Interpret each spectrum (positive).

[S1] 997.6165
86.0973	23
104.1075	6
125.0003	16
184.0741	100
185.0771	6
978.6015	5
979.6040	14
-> By mass alone: 104.1075 C5H14NO+, 86.0973 C5H12N+. No confident formula. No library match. tR 689 s.

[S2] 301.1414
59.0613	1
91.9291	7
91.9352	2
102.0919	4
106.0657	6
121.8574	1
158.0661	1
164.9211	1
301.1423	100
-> By mass alone: 106.0657 C7H8N+, 59.0613 C2H7N2+. No confident formula. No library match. tR 689 s.

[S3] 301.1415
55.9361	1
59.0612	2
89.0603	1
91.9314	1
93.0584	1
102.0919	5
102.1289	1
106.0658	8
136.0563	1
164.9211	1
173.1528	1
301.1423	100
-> By mass alone: 106.0658 C7H8N+, 102.1289 C6H16N+, 89.0603 C4H9O2+, 59.0612 C2H7N2+. No confident formula. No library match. tR 698 s.

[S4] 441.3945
57.0709	35 C4H9+
59.0614	100
71.0865	49 C5H11+
85.1023	25 C6H13+
87.0448	6 C4H7O2+
88.1129	7
91.9294	6
101.0607	41 C5H9O2+
111.0448	34 C6H7O2+
129.0553	40 C6H9O3+
147.0656	31 C6H11O4+
241.1816	6 C14H25O3+
311.2586	5 C19H35O3+ (C8H18O lost)
-> Likely formula C27H52O4 ([M+H]+, ion C27H53O4+). Class: Fatty Acyls. tR 701 s.
Chance of each structure for C27H52O4 [M+H]+: CCCCCCCCCCCCCOC(=O)CCCCC(=O)OCCCCCCCC (in silico), p=14%; something else, p=86%

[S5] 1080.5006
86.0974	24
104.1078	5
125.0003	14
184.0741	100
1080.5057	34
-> By mass alone: 104.1078 C5H14NO+, 86.0974 C5H12N+. No confident formula. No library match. tR 710 s.

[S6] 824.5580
86.0973	17 C5H12N+
91.9294	4
125.0003	10
184.0741	100
185.0773	4
824.5599	8 C44H84KNO8P+ precursor
-> Ion formula probably C44H84KNO8P+. Another ion of the same compound would help confirm this. tR 687 s.

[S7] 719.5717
86.0974	18 C5H12N+
125.0006	13 C2H6O4P+
184.0742	100
719.5726	9 C39H80N2O7P+ precursor
-> Likely formula C39H79N2O7P ([M+H]+, ion C39H80N2O7P+). tR 708 s.

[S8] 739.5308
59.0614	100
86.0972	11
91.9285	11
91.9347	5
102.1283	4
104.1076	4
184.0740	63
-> By mass alone: 86.0972 C5H12N+, 59.0614 C2H7N2+. No confident formula. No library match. tR 710 s.

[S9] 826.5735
86.0973	16 C5H12N+
125.0004	10 C2H6O4P+
184.0740	100
826.5739	11 C49H81NO7P+ precursor
-> Ion formula probably C49H81NO7P+. Another ion of the same compound would help confirm this. tR 705 s.

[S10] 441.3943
57.0709	49 C4H9+
59.0614	100
71.0865	52 C5H11+
83.0501	7 C5H7O+
85.1019	24 C6H13+
88.1128	15
91.9318	32
101.0606	32 C5H9O2+
111.0449	40 C6H7O2+
129.0552	51 C6H9O3+
147.0659	35 C6H11O4+
190.0837	4
241.1804	8 C14H25O3+
311.2596	8 C19H35O3+ (C8H18O lost)
-> Likely formula C27H52O4 ([M+H]+, ion C27H53O4+). Class: Fatty Acyls. tR 690 s.
Chance of each structure for C27H52O4 [M+H]+: CCCCCCCCCCCCCOC(=O)CCCCC(=O)OCCCCCCCC (in silico), p=14%; something else, p=86%

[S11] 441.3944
57.0709	31 C4H9+
59.0614	100
71.0864	37 C5H11+
85.1020	20 C6H13+
88.1129	7
91.9308	12
101.0607	31 C5H9O2+
111.0447	30 C6H7O2+
129.0555	32 C6H9O3+
147.0654	26 C6H11O4+
241.1798	5
311.2592	5 C19H35O3+ (C8H18O lost)
-> Likely formula C27H52O4 ([M+H]+, ion C27H53O4+). Class: Fatty Acyls. tR 712 s.
Chance of each structure for C27H52O4 [M+H]+: CCCCCCCCCCCCCOC(=O)CCCCC(=O)OCCCCCCCC (in silico), p=14%; something else, p=86%

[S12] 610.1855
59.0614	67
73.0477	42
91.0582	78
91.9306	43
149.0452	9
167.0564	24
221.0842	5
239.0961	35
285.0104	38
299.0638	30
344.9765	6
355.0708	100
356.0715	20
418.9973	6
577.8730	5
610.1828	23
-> Likely siloxane background ion. tR 702 s.

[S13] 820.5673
60.0816	5 C3H10N+
86.0974	29 C5H12N+
125.0003	16 C2H6O4P+
184.0741	100
820.5636	25
-> Ion formula probably C43H83NO11P+. Class: Glycerophospholipids. tR 707 s.

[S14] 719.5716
86.0973	14 C5H12N+
125.0004	8 C2H6O4P+
184.0741	100
719.5721	10 C39H80N2O7P+ precursor
-> Likely formula C39H79N2O7P ([M+H]+, ion C39H80N2O7P+). tR 700 s.

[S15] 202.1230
174.0919	41 C11H12NO+ (C2H4 lost)
175.0954	4
202.1233	100 C13H16NO+ precursor
-> Tentatively 6-ethoxy-2,4-dimethylquinoline, CCOc1ccc2nc(C)cc(C)c2c1 (C13H15NO, [M+H]+). Class: Quinolines and derivatives. tR 708 s.
Chance of each structure for C13H15NO [M+H]+: 6-ethoxy-2,4-dimethylquinoline, CCOc1ccc2nc(C)cc(C)c2c1, p=67%; something else, p=33%

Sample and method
Sample origin: Homo sapiens
MS platform: Q-Exactive
Preparation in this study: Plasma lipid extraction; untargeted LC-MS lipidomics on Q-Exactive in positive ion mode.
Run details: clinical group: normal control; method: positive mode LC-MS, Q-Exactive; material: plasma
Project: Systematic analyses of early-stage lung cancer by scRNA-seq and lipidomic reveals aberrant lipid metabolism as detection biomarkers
